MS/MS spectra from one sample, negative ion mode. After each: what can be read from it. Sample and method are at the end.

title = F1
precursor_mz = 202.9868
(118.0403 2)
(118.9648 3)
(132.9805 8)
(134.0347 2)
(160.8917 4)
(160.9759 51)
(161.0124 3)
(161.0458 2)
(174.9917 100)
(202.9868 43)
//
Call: Losses from the precursor: CO to 174.9917, C2H2O to 160.9759. Tentative formulas, best first: C6H4ClN2O4- (65% of fragment height); C5H4N2O5P- (71% of fragment height). Observed at 440 s. Collision energy 30.

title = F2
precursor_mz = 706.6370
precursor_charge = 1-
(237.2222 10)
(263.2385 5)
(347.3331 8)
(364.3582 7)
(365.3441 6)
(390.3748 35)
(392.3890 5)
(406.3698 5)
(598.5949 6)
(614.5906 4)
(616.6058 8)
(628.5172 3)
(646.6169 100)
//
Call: Ion formula C44H84NO5-; adduct and structure open. Observed at 453 s. Collision energy 30.

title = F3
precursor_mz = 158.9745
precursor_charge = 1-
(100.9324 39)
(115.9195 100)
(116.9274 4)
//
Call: Reads as inorganic or metal-containing ion. Observed at 446 s. Collision energy 30.

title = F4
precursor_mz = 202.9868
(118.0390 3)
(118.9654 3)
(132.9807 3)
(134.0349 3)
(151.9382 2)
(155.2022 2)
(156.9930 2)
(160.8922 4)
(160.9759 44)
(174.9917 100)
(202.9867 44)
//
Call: Losses from the precursor: CO to 174.9917, C2H2O to 160.9759. Tentative formulas, best first: C6H4ClN2O4- (62% of fragment height). Under C6H4ClN2O4-: fragment formulas: 174.9917 C5H4ClN2O3-, 160.9759 C4H2ClN2O3-. Observed at 438 s. Collision energy 30.

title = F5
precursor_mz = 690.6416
(304.2291 11)
(304.2627 10)
(304.8524 7)
(312.3160 8)
(430.9674 8)
(628.5992 12)
(630.6201 100) = C42H80NO2-
//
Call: Tentative composition C44H84NO4-. Observed at 450 s. Collision energy 30.

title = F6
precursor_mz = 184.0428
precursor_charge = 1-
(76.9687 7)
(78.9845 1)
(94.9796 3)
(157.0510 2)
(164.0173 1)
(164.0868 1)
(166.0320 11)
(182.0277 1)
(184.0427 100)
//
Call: Losses from the precursor: H2O to 166.0320. Observed at 444 s. Collision energy 30.

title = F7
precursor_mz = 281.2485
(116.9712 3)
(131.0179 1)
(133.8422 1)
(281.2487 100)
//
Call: Reads as inorganic or metal-containing ion. This scan alone may not settle the call. Observed at 448 s. Collision energy 30.

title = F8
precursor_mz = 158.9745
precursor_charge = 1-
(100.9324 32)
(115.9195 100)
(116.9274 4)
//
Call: Reads as inorganic or metal-containing ion. Observed at 449 s. Collision energy 30.

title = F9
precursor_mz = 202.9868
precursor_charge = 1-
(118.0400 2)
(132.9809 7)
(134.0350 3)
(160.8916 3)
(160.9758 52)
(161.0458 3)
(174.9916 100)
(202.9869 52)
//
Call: Losses from the precursor: CO to 174.9916, C2H2O to 160.9758. Tentative formulas, best first: C5H4N2O5P- (72% of fragment height). Under C5H4N2O5P-: main product ions: 174.9916 C4H4N2O4P-, 160.9758 C3H2N2O4P-, 132.9809 C2H2N2O3P-. Observed at 452 s. Collision energy 30.

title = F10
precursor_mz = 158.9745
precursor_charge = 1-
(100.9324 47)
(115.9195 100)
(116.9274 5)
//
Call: Reads as inorganic or metal-containing ion. Observed at 453 s. Collision energy 30.

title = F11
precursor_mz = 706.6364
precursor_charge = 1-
(237.2222 16) = C16H29O-
(263.2383 12) = C18H31O-
(266.2494 4)
(347.3317 14) = C24H43O-
(364.3586 12) = C24H46NO-
(365.3418 9) = C24H45O2-
(390.3745 67) = C26H48NO-
(406.3695 9) = C26H48NO2-
(598.5920 10) = C41H76NO-
(614.5889 6) = C41H76NO2-
(616.6069 10)
(628.5253 3)
(646.6163 100)
//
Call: Ion formula C44H84NO5-; adduct and structure open. Class: Sphingolipids. Observed at 445 s. Collision energy 30.

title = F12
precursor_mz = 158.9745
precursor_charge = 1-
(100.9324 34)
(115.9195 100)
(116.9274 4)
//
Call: Reads as inorganic or metal-containing ion. Observed at 451 s. Collision energy 30.

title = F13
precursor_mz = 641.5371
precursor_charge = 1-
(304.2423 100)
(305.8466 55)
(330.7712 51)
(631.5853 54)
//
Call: Tentative composition C38H73O7-. Some main peaks are unassigned, so the spectrum may be mixed. Observed at 446 s. Collision energy 30.

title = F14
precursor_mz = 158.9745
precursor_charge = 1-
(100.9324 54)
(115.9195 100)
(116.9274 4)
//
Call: Reads as inorganic or metal-containing ion. Observed at 441 s. Collision energy 30.

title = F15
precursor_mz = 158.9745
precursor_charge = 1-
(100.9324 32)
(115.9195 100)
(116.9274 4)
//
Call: Reads as inorganic or metal-containing ion. Observed at 439 s. Collision energy 30.

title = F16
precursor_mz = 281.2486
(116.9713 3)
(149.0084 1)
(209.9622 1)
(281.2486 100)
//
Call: Tentative composition C18H33O2-. May be an in-source fragment. Observed at 440 s. Collision energy 30.

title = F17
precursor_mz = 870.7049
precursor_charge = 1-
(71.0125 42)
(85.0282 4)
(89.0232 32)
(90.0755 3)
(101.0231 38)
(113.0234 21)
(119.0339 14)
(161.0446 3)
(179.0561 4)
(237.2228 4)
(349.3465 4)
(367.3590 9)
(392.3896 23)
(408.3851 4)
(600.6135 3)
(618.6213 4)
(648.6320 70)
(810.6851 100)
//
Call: Ion formula C50H96NO10-; adduct and structure open. Observed at 451 s. Collision energy 30.

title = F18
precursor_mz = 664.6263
(96.8597 5)
(283.0667 6)
(418.8025 7)
(516.5369 6)
(574.8491 7)
(602.5939 11)
(604.6037 100) = C40H78NO2-
//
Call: Tentative composition C42H82NO4-. Observed at 451 s. Collision energy 30.

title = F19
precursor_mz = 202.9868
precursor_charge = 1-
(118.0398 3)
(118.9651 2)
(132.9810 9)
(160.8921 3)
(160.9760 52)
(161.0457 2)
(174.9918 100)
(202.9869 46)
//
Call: Losses from the precursor: CO to 174.9918, C2H2O to 160.9760. Tentative formulas, best first: C5H4N2O5P- (75% of fragment height). Observed at 443 s. Collision energy 30.

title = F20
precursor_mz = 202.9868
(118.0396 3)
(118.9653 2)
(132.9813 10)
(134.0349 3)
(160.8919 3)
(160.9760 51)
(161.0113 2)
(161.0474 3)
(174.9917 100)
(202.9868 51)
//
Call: Losses from the precursor: CO to 174.9917, C2H2O to 160.9760. Tentative formulas, best first: C6H4ClN2O4- (72% of fragment height). Observed at 446 s. Collision energy 30.

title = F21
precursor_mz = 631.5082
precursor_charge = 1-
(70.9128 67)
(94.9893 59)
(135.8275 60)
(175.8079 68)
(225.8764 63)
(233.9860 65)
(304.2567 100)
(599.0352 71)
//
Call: Reads as inorganic or metal-containing ion. Observed at 444 s. Collision energy 30.

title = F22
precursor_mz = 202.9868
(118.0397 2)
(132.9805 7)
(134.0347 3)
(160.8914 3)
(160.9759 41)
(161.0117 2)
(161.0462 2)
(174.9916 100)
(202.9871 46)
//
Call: Losses from the precursor: CO to 174.9916, C2H2O to 160.9759. Tentative formulas, best first: C5H4N2O5P- (64% of fragment height). Under C5H4N2O5P-: main product ions: 174.9916 C4H4N2O4P-, 160.9759 C3H2N2O4P-, 132.9805 C2H2N2O3P-. Observed at 449 s. Collision energy 30.

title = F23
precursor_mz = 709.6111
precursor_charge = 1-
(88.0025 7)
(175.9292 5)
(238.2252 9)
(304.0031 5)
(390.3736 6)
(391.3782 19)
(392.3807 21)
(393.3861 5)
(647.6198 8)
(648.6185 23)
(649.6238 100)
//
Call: Tentative formulas, best first: C42H81N2O6- (42% of fragment height). Observed at 450 s. Collision energy 30.

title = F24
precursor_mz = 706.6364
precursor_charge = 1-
(237.2222 14) = C16H29O-
(263.2384 10) = C18H31O-
(266.2485 3)
(347.3319 13) = C24H43O-
(364.3587 10) = C24H46NO-
(365.3419 7) = C24H45O2-
(390.3744 54) = C26H48NO-
(406.3694 7) = C26H48NO2-
(598.5943 6) = C41H76NO-
(614.5880 6) = C41H76NO2-
(616.6043 8) = C41H78NO2-
(646.6152 100) = C42H80NO3-
//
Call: Tentatively the lipid Cer 42:2;O2 (C42H81NO3, [M+CH3COO]-). Observed at 450 s. Collision energy 30.

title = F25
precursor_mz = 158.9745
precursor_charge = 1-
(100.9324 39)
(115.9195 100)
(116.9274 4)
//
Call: Reads as inorganic or metal-containing ion. Observed at 444 s. Collision energy 30.

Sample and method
Organism: Homo sapiens
Mass spectrometer: Thermo Q Exactive HF hybrid Orbitrap
Preparation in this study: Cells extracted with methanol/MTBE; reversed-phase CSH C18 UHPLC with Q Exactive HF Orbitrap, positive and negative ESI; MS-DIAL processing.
Sample metadata: treatment: fatty acid supplementation; time: 12 days; material: iPSC-derived cardiomyocytes; mass range: lowmz; method: reversed phase C18, negative mode; genotype: HADHA mutant
Project: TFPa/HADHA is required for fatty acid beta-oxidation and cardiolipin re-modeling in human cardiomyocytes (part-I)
